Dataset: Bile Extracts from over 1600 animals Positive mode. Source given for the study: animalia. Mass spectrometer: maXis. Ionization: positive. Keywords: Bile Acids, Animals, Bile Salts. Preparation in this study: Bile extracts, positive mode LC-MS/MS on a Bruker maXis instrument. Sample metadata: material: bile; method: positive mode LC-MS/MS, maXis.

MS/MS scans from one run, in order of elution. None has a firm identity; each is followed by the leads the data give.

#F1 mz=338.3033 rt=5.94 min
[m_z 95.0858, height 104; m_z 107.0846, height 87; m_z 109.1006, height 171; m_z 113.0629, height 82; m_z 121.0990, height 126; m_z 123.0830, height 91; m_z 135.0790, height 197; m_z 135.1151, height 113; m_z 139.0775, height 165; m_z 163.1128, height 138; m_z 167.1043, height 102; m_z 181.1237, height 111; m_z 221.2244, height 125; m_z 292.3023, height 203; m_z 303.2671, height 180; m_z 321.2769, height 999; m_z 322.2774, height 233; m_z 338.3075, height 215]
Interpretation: Best ion formula, uncertain: C21H40NO2+.
Annotated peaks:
  338.3075: C21H40NO2+ (precursor)
  321.2769: C21H37O2+ (loss of NH3)
  303.2671: C21H35O+ (loss of H2O + NH3)
  292.3023: C20H38N+ (loss of CH2O2)
  221.2244: C16H29+
  181.1237: C11H17O2+
  163.1128: C11H15O+
  135.1151: C10H15+
  135.0790: C9H11O+
  109.1006: C8H13+
  107.0846: C8H11+
  95.0858: C7H11+

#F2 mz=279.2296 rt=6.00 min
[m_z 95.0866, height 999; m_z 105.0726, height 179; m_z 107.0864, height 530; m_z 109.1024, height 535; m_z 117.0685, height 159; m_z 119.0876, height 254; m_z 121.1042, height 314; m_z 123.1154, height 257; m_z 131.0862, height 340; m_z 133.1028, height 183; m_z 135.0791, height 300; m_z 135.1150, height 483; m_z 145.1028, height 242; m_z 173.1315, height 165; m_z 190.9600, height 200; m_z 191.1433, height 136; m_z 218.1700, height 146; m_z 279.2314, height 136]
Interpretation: Tentatively the lipid FA 18:3 (C18H30O2, [M+H]+).
Annotated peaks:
  279.2314: C18H31O2+ (precursor)
  191.1433: C13H19O+ (loss of C5H12O)
  135.1150: C10H15+
  135.0791: C9H11O+
  133.1028: C10H13+
  131.0862: C10H11+
  123.1154: C9H15+
  117.0685: C9H9+
  109.1024: C8H13+
  107.0864: C8H11+
  95.0866: C7H11+

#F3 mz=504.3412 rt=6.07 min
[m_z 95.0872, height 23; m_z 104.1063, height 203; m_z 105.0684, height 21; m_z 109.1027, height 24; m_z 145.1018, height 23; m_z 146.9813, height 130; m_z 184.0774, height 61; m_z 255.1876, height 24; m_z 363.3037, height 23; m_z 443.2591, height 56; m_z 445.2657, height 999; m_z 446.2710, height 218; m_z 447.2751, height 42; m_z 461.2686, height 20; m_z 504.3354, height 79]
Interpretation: Likely formula C24H52NO6P ([M+Na]+, ion C24H52NNaO6P+). Likely class: Glycerophospholipids.
Annotated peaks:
  445.2657: C21H43NaO6P+ (loss of C3H9N)
  146.9813: C2H5NaO4P+
  104.1063: C5H14NO+

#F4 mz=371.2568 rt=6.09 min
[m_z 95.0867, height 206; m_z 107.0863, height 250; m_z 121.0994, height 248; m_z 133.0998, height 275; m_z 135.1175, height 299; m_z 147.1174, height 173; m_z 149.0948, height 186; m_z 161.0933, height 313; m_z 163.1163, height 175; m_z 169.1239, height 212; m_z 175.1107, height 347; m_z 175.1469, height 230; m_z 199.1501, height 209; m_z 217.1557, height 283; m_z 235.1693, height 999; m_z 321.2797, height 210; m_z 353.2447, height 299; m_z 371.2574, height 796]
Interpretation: [M+H]+ of C24H34O3, probably 3-oxochola-4,6-dien-24-oate, CC(CCC(=O)O)C1CCC2C3C=CC4=CC(=O)CCC4(C)C3CCC12C. Likely class: Steroids and steroid derivatives.
Chance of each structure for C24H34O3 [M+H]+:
  3-oxochola-4,6-dien-24-oate, CC(CCC(=O)O)C1CCC2C3C=CC4=CC(=O)CCC4(C)C3CCC12C, p=82%
  C=CCC1CC2=CC(=O)CCC2(C)C2CCC3(C)C(CC(=O)O)CCC3C12, p=3%
  other, p=15%
Annotated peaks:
  371.2574: C24H35O3+ (precursor)
  353.2447: C24H33O2+ (loss of H2O)
  235.1693: C15H23O2+
  175.1469: C13H19+
  175.1107: C12H15O+
  169.1239: C10H17O2+
  149.0948: C10H13O+
  147.1174: C11H15+
  135.1175: C10H15+
  133.0998: C10H13+
  121.0994: C9H13+
  107.0863: C8H11+
  95.0867: C7H11+

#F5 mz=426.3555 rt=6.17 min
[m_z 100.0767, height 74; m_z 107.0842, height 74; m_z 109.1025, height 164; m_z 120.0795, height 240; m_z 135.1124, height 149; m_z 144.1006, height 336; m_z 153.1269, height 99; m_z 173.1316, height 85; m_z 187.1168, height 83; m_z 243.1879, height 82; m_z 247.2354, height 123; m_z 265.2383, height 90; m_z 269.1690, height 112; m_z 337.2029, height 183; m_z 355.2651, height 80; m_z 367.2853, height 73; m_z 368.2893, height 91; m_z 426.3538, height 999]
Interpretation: Best ion formula, uncertain: C25H48NO4+.

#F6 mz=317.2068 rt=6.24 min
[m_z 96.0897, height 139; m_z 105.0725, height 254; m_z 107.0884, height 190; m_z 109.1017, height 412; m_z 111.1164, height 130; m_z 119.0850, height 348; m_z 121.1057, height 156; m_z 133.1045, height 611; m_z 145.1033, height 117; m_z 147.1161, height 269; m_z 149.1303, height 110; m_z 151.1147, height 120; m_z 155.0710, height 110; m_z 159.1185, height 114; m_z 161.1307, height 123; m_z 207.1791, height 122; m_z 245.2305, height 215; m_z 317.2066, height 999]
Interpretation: Composition C18H30NaO3+; not identified further. This ion alone may not settle the call.

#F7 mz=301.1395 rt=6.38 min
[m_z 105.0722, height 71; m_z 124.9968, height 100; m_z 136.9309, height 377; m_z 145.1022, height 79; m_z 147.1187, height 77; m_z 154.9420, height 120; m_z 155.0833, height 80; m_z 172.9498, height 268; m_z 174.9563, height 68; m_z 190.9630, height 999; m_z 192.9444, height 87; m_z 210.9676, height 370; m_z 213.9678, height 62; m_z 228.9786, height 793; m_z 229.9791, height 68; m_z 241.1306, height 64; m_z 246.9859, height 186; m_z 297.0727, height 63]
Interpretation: Best ion formula, uncertain: C16H22NaO4+. This scan alone may not settle the call. Some main peaks are unassigned, so the spectrum may be mixed.

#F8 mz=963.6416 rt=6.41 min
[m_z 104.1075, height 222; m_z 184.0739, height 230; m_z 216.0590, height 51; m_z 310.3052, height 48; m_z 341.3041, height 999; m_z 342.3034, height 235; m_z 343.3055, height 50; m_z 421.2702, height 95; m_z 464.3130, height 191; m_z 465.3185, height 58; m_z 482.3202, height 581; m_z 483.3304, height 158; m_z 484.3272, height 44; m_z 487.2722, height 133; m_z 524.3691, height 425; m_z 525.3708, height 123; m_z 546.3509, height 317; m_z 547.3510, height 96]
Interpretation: Best ion formula, uncertain: C46H97N2O14P2+.
Annotated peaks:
  104.1075: C5H14NO+

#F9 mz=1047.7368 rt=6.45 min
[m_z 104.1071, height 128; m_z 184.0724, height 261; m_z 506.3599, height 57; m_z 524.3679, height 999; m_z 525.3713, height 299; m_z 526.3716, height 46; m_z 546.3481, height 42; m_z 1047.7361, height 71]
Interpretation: Composition C52H109N2O14P2+; not identified further. Some main peaks are unassigned, so the spectrum may be mixed.

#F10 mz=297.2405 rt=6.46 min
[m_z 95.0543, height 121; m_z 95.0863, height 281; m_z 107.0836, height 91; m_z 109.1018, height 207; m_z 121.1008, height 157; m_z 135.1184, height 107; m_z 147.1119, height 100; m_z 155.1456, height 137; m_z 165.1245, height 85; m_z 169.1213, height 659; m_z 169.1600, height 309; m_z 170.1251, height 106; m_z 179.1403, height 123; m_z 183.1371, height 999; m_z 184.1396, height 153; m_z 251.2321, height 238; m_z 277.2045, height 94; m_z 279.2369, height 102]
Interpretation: Likely formula C18H32O3 ([M+H]+, ion C18H33O3+).
Annotated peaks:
  183.1371: C11H19O2+
  169.1600: C11H21O+
  169.1213: C10H17O2+
  135.1184: C10H15+
  121.1008: C9H13+
  109.1018: C8H13+
  95.0863: C7H11+

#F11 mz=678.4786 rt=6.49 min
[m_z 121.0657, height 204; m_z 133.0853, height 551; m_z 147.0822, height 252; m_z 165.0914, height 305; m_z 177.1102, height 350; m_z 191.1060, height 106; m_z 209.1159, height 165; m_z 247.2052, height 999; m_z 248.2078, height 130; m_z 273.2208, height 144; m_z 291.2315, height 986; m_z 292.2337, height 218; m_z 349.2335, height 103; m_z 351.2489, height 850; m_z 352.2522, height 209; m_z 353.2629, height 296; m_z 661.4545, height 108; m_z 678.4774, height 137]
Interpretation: Tentatively CCCCCCCCCc1ccc(OCCOCCOCCOCCOCCOCCOCCOCCOCCOCCO)cc1 or a related isomer (C35H64O11, [M+NH4]+).
Chance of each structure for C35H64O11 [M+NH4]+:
  CCCCCCCCCc1ccc(OCCOCCOCCOCCOCCOCCOCCOCCOCCOCCO)cc1, p=34%
  CC(C)CC(C)CC(C)c1ccc(OCCOCCOCCOCCOCCOCCOCCOCCOCCOCCO)cc1, p=6%
  CCC(C)CCC(CC)c1ccc(OCCOCCOCCOCCOCCOCCOCCOCCOCCOCCO)cc1, p=6%
  CCCCCCC(C)(C)c1ccc(OCCOCCOCCOCCOCCOCCOCCOCCOCCOCCO)cc1, p=4%
  CC(C)CCCCCCc1ccc(OCCOCCOCCOCCOCCOCCOCCOCCOCCOCCO)cc1, p=3%
  other, p=47%
Annotated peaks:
  678.4774: C35H68NO11+ (precursor)
  661.4545: C35H65O11+ (loss of NH3)
  351.2489: C21H35O4+
  349.2335: C21H33O4+
  291.2315: C19H31O2+
  273.2208: C19H29O+
  247.2052: C17H27O+
  209.1159: C12H17O3+
  191.1060: C12H15O2+
  177.1102: C8H17O4+
  165.0914: C10H13O2+
  133.0853: C6H13O3+
  121.0657: C8H9O+

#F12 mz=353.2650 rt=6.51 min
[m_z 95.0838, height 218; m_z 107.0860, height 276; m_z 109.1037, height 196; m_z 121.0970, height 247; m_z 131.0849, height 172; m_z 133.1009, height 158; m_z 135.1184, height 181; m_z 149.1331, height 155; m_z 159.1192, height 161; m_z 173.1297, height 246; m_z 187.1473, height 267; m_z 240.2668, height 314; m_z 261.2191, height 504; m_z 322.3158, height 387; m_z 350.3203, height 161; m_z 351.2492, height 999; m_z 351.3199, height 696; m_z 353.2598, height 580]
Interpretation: By mass alone: 149.1331 C11H17+, 135.1184 C10H15+, 107.0860 C8H11+.

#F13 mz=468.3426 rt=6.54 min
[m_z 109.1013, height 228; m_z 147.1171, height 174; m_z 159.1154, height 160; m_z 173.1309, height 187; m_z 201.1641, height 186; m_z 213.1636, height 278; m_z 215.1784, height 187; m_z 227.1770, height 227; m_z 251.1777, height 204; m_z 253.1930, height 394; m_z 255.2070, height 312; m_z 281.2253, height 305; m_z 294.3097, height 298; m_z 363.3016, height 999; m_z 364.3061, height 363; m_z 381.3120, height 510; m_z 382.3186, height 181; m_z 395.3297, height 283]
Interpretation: Best ion formula, uncertain: C23H51NO6P+. This scan alone may not settle the call.
Annotated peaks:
  395.3297: C21H48O4P+ (loss of C2H3NO2)
  381.3120: C20H46O4P+ (loss of C3H5NO2)
  363.3016: C20H44O3P+
  281.2253: C14H34O3P+
  227.1770: C17H23+
  215.1784: C16H23+
  213.1636: C16H21+
  201.1641: C15H21+
  173.1309: C13H17+
  159.1154: C12H15+
  147.1171: C11H15+
  109.1013: C8H13+

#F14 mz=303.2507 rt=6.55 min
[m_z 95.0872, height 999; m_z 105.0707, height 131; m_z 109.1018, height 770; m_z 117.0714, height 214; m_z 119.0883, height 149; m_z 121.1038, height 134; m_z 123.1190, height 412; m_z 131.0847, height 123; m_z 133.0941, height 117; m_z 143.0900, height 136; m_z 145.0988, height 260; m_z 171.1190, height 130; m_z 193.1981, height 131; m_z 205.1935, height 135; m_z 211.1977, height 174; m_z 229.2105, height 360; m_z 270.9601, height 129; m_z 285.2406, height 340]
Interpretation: Tentatively the lipid MG 14:0 (C17H34O4, [M+H]+).
Annotated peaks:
  285.2406: C17H33O3+ (loss of H2O)
  205.1935: C15H25+ (loss of C2H10O4)
  131.0847: C10H11+
  117.0714: C9H9+
  109.1018: C8H13+
  105.0707: C8H9+
  95.0872: C7H11+

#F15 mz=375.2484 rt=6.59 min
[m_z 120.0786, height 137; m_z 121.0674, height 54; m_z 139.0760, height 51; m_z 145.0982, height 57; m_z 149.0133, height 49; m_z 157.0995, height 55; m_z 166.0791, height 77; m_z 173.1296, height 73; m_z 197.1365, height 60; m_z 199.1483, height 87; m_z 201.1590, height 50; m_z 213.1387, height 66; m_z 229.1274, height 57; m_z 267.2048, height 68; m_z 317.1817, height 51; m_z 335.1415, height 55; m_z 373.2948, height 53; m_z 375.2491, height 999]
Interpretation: Composition C21H36NaO4+; not identified further. This ion alone may not settle the call.
